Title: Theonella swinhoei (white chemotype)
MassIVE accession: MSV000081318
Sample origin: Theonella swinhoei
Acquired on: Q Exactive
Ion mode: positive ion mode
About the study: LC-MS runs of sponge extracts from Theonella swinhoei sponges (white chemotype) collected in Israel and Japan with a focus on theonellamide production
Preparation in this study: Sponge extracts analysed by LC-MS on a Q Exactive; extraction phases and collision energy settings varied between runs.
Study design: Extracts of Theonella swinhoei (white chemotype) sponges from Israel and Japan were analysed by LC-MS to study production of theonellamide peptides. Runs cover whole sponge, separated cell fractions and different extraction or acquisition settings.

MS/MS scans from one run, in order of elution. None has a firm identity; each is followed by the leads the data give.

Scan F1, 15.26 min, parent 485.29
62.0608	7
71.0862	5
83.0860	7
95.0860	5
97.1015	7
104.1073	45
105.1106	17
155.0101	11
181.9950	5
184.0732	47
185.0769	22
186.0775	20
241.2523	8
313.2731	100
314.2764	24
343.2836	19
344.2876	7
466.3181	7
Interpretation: By mass alone: 104.1073 C5H14NO+, 97.1015 C7H13+, 95.0860 C7H11+, 83.0860 C6H11+, 71.0862 C5H11+, 62.0608 C2H8NO+. Possible markers: 104.1073 (choline). No formula scored well. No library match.

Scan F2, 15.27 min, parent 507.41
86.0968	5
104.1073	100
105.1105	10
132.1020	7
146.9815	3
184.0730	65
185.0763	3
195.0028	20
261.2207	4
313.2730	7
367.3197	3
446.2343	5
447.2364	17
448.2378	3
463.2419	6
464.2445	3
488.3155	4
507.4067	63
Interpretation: By mass alone: 132.1020 C6H14NO2+, 104.1073 C5H14NO+. Possible markers: 104.1073 (choline). No formula scored well. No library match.

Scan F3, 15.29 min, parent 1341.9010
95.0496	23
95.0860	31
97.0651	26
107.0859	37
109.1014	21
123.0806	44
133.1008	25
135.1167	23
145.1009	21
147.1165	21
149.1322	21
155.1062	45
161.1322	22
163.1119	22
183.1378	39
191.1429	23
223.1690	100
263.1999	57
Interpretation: By mass alone: 135.1167 C10H15+, 123.0806 C8H11O+, 109.1014 C8H13+, 107.0859 C8H11+, 97.0651 C6H9O+, 95.0860 C7H11+, 95.0496 C6H7O+. No formula scored well. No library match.

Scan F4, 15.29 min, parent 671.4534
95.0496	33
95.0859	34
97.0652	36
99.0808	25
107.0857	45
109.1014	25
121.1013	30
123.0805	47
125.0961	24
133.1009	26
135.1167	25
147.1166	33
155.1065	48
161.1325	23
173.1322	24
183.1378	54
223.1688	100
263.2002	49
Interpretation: By mass alone: 161.1325 C12H17+, 135.1167 C10H15+, 123.0805 C8H11O+, 121.1013 C9H13+, 109.1014 C8H13+, 107.0857 C8H11+, 99.0808 C6H11O+, 97.0652 C6H9O+, 95.0859 C7H11+, 95.0496 C6H7O+. No formula scored well. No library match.

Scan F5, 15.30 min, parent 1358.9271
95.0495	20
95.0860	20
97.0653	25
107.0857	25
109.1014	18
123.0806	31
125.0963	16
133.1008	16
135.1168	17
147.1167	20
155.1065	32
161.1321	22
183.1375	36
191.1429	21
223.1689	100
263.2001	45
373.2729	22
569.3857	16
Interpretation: By mass alone: 147.1167 C11H15+, 135.1168 C10H15+, 125.0963 C8H13O+, 123.0806 C8H11O+, 109.1014 C8H13+, 107.0857 C8H11+, 97.0653 C6H9O+, 95.0860 C7H11+, 95.0495 C6H7O+. No formula scored well. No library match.

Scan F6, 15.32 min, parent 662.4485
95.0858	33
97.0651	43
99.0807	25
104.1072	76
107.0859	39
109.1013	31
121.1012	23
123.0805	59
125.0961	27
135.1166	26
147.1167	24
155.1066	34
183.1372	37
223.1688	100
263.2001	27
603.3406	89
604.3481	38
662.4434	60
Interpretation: By mass alone: 147.1167 C11H15+, 135.1166 C10H15+, 121.1012 C9H13+, 109.1013 C8H13+, 107.0859 C8H11+, 104.1072 C5H14NO+, 99.0807 C6H11O+, 97.0651 C6H9O+, 95.0858 C7H11+. Possible markers: 104.1072 (choline). No formula scored well. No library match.

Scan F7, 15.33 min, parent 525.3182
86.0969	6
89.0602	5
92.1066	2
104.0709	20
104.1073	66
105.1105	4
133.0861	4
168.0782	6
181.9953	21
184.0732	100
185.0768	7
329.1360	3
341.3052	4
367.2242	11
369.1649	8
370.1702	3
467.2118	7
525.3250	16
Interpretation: By mass alone: 104.1073 C5H14NO+, 104.0709 C4H10NO2+, 86.0969 C5H12N+. Possible markers: 104.1073 (choline). No formula scored well. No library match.

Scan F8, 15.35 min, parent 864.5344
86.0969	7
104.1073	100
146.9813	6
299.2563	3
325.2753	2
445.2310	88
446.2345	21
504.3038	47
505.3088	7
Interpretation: By mass alone: 104.1073 C5H14NO+, 86.0969 C5H12N+. Possible markers: 104.1073 (choline). No formula scored well. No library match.

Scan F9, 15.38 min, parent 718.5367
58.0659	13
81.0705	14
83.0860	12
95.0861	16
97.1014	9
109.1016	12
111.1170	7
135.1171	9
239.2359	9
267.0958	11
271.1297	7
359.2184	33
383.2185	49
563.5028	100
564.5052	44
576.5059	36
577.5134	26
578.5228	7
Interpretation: By mass alone: 135.1171 C10H15+, 111.1170 C8H15+, 109.1016 C8H13+, 97.1014 C7H13+, 95.0861 C7H11+, 83.0860 C6H11+, 81.0705 C6H9+, 58.0659 C3H8N+. No formula scored well. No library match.

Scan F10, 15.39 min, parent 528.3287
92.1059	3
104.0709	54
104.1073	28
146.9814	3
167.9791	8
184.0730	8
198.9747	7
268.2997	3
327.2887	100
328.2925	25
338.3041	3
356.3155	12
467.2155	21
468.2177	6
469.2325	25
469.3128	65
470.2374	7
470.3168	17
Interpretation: By mass alone: 104.1073 C5H14NO+, 104.0709 C4H10NO2+. Possible markers: 104.1073 (choline). No formula scored well. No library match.

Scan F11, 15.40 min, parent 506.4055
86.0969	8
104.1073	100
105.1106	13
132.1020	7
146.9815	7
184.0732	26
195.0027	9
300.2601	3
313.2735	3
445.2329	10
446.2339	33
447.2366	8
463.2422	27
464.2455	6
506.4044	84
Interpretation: By mass alone: 132.1020 C6H14NO2+, 104.1073 C5H14NO+, 86.0969 C5H12N+. Possible markers: 104.1073 (choline). No formula scored well. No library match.

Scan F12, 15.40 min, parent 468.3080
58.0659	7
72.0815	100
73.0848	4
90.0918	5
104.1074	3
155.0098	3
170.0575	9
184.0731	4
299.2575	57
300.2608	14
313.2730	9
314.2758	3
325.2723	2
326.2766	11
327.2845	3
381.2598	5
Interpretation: By mass alone: 90.0918 C4H12NO+, 72.0815 C4H10N+, 58.0659 C3H8N+. No formula scored well. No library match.

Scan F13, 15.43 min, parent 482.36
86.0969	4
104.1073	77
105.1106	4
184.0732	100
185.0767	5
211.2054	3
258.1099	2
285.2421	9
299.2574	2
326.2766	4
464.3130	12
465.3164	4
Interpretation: By mass alone: 104.1073 C5H14NO+. Possible markers: 104.1073 (choline). No formula scored well. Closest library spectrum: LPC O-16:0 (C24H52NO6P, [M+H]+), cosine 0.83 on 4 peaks; too weak to name it.

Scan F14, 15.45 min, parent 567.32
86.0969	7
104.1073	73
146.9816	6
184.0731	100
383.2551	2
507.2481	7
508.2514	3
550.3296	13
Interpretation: By mass alone: 104.1073 C5H14NO+, 86.0969 C5H12N+. Possible markers: 104.1073 (choline). No formula scored well. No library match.

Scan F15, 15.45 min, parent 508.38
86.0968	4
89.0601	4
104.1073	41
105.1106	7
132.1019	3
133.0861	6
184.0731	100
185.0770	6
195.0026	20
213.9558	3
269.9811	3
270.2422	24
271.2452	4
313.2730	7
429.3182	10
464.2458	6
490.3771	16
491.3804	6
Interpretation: By mass alone: 133.0861 C6H13O3+, 104.1073 C5H14NO+. Possible markers: 104.1073 (choline). No formula scored well. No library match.

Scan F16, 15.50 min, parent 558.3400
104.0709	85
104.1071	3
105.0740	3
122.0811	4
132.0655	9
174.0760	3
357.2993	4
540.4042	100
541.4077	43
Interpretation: By mass alone: 132.0655 C5H10NO3+, 104.0709 C4H10NO2+. No formula scored well. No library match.

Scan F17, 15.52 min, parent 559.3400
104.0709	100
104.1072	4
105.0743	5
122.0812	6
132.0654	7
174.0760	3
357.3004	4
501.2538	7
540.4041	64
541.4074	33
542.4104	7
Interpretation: By mass alone: 132.0654 C5H10NO3+, 122.0812 C4H12NO3+, 104.0709 C4H10NO2+. No formula scored well. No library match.

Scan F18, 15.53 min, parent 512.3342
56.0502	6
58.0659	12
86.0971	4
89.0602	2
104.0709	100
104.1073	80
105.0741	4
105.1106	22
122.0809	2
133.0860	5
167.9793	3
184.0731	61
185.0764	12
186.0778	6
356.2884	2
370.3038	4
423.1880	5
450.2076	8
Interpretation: By mass alone: 104.1073 C5H14NO+, 104.0709 C4H10NO2+, 58.0659 C3H8N+, 56.0502 C3H6N+. Possible markers: 104.1073 (choline). No formula scored well. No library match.

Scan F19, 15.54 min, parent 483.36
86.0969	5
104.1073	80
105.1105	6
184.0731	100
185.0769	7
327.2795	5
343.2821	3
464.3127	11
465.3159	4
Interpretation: By mass alone: 104.1073 C5H14NO+, 86.0969 C5H12N+. Possible markers: 104.1073 (choline). No formula scored well. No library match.

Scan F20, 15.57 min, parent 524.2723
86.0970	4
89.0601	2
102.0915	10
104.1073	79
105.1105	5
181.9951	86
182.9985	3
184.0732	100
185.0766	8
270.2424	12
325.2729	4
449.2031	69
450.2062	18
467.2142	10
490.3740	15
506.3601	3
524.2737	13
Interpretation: By mass alone: 104.1073 C5H14NO+, 102.0915 C5H12NO+. Possible markers: 104.1073 (choline). No formula scored well. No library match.

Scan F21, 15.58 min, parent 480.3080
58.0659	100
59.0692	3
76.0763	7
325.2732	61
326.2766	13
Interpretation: By mass alone: 76.0763 C3H10NO+, 58.0659 C3H8N+. No formula scored well. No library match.

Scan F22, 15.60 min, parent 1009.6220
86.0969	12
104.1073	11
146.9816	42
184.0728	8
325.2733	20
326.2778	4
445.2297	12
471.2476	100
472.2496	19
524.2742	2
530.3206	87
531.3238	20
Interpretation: By mass alone: 104.1073 C5H14NO+, 86.0969 C5H12N+. No formula scored well. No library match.

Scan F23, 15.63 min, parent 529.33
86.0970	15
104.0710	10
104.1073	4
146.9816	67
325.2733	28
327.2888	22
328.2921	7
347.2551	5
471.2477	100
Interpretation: By mass alone: 104.0710 C4H10NO2+, 86.0970 C5H12N+. Possible markers: 86.0970 (leucine or isoleucine immonium). No formula scored well. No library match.

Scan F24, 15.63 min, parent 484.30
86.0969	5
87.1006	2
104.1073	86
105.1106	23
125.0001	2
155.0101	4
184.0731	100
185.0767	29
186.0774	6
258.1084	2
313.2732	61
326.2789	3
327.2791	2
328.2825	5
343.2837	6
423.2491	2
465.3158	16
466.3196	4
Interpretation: By mass alone: 104.1073 C5H14NO+, 86.0969 C5H12N+. Possible markers: 104.1073 (choline). No formula scored well. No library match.

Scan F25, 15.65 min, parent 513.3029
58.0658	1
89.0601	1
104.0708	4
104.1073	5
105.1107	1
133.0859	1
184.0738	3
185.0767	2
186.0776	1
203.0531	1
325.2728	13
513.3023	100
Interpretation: By mass alone: 104.1073 C5H14NO+, 104.0708 C4H10NO2+, 89.0601 C4H9O2+, 58.0658 C3H8N+. Possible markers: 104.1073 (choline). No formula scored well. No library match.
